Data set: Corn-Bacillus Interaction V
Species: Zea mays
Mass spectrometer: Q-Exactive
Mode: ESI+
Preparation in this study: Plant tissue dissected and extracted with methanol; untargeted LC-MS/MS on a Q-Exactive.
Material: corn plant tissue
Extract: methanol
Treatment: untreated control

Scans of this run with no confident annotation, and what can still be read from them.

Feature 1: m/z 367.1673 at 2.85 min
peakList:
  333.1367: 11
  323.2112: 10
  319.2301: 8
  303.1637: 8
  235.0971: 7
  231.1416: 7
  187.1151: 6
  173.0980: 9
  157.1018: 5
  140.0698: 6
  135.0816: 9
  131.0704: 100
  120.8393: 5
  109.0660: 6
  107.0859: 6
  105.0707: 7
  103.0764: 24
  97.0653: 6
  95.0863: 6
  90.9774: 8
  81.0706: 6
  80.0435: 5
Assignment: Fragments with one fitting formula: 157.1018 C12H13+, 135.0816 C9H11O+, 109.0660 C7H9O+, 107.0859 C8H11+, 105.0707 C8H9+, 103.0764 C5H11O2+, 95.0863 C7H11+, 81.0706 C6H9+. No confident formula. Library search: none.

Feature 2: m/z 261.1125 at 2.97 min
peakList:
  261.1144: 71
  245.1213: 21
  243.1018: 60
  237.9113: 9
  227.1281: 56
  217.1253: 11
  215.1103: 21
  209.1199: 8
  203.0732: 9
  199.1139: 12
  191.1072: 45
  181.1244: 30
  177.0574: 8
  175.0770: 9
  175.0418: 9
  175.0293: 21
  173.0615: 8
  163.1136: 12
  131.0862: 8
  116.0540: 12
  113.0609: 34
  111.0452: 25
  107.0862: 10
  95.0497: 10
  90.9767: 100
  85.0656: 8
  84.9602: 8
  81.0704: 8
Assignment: Tentative composition C15H17O4+.

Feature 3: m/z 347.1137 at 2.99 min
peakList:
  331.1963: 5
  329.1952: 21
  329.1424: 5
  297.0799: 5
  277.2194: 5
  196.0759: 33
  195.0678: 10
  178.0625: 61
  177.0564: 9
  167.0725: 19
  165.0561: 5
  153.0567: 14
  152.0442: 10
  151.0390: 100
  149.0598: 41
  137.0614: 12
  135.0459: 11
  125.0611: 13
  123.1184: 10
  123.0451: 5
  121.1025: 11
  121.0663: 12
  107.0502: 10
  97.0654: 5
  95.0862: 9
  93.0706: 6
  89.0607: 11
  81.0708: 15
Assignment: Fragments with one fitting formula: 123.0451 C7H7O2+, 121.1025 C9H13+, 107.0502 C7H7O+, 95.0862 C7H11+, 93.0706 C7H9+, 89.0607 C4H9O2+, 81.0708 C6H9+. No confident formula. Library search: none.

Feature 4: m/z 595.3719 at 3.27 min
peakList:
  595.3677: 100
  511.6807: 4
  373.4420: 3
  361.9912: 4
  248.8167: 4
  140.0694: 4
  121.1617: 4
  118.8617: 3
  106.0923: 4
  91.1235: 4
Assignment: Tentative composition C27H56NaO12+. This ion alone may not settle the call.

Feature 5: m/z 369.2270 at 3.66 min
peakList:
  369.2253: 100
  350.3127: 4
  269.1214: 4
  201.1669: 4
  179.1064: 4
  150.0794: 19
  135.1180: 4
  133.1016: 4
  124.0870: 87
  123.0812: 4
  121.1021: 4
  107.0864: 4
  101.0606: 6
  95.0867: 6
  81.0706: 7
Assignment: Tentatively the lipid FA 18:1;O4 (C18H34O6, [M+Na]+). This ion alone may not settle the call.
Annotated peaks: 369.2253 C18H34NaO6+ precursor; 179.1064 C11H15O2+; 135.1180 C10H15+; 133.1016 C10H13+; 123.0812 C8H11O+; 121.1021 C9H13+; 107.0864 C8H11+; 101.0606 C5H9O2+; 95.0867 C7H11+; 81.0706 C6H9+

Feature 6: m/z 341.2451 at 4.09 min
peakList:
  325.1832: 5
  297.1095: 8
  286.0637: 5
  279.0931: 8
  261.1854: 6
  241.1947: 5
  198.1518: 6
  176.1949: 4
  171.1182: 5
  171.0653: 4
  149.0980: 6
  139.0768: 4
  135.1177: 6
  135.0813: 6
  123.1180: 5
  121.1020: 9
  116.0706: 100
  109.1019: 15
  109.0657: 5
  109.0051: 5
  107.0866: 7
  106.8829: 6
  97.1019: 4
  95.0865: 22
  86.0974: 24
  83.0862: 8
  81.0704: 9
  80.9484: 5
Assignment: Tentative composition C18H33N2O4+.
Annotated peaks: 261.1854 C17H25O2+ (CH8N2O2 lost); 171.1182 C13H15+; 171.0653 C8H11O4+; 135.1177 C10H15+; 135.0813 C9H11O+; 123.1180 C9H15+; 121.1020 C9H13+; 116.0706 C5H10NO2+; 109.1019 C8H13+; 109.0657 C7H9O+; 107.0866 C8H11+; 97.1019 C7H13+; 95.0865 C7H11+; 86.0974 C5H12N+; 83.0862 C6H11+; 81.0704 C6H9+

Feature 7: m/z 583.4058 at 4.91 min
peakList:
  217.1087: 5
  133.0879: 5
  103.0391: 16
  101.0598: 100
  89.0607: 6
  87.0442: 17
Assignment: Fragments with one fitting formula: 103.0391 C4H7O3+, 89.0607 C4H9O2+, 87.0442 C4H7O2+. No confident formula. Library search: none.

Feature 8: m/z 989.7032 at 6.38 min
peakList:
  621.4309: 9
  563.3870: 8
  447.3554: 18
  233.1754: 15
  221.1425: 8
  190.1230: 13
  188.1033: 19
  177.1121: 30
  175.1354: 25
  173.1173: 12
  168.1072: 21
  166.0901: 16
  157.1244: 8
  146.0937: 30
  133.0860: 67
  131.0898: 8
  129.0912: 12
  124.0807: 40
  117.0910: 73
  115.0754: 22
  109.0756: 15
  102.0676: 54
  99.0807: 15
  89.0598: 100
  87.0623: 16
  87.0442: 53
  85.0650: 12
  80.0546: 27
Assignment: Fragments with one fitting formula: 109.0756 C6H9N2+, 89.0598 C4H9O2+, 87.0442 C4H7O2+. Commonly read as 89.0598 (polyethylene glycol unit), though other structures fit. No confident formula. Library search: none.
